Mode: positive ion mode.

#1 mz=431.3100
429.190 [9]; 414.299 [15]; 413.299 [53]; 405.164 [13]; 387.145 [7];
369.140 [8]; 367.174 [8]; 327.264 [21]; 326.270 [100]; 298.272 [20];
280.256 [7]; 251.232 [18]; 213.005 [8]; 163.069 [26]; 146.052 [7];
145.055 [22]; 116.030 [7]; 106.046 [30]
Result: Ion formula probably C22H43N2O6+. Confidence 0.53. RT 4.4 min.
Fragment ions: m/z 298.272 C18H36NO2+; m/z 326.270 C19H36NO3+; m/z 327.264 C18H35N2O3+; m/z 413.299 C22H41N2O5+ (H2O lost)

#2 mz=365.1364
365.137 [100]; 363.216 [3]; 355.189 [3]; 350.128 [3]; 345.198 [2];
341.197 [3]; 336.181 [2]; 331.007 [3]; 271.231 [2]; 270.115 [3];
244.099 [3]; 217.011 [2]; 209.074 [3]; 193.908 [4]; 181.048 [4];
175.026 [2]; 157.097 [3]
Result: Ion formula C20H22NaO5+; adduct and structure open. This ion alone may not settle the call. RT 3.8 min.

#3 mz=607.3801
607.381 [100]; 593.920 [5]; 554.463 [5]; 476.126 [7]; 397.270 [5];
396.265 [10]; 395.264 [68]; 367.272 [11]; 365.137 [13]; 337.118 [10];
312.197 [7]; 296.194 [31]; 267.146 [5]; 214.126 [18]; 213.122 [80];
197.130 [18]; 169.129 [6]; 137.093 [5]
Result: Likely formula C30H50N6O7 ([M+H]+, ion C30H51N6O7+). Confidence 0.74. RT 2.5 min.
Fragment ions: m/z 197.130 C15H17+; m/z 213.122 C10H17N2O3+; m/z 607.381 C30H51N6O7+ precursor
Chance of each structure for C30H50N6O7 [M+H]+: CC(C)C(NC(=O)C1CCCN1)C(=O)NC(C(=O)NC(C(=O)N1CCCC1C(=O)N1CCCC1C(=O)O)C(C)C)C(C)C 0.39; not listed 0.61

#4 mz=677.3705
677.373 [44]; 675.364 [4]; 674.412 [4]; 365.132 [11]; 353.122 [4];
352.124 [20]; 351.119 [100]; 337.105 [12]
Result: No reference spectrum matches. Candidate ion formulas, none certain: C40H53O9+ (score 0.18, explains 75%). RT 4.3 min.

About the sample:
Organism: Homo sapiens
Mass spectrometer: maXis
This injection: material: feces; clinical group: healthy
Study: DrugMetabolism
Accession: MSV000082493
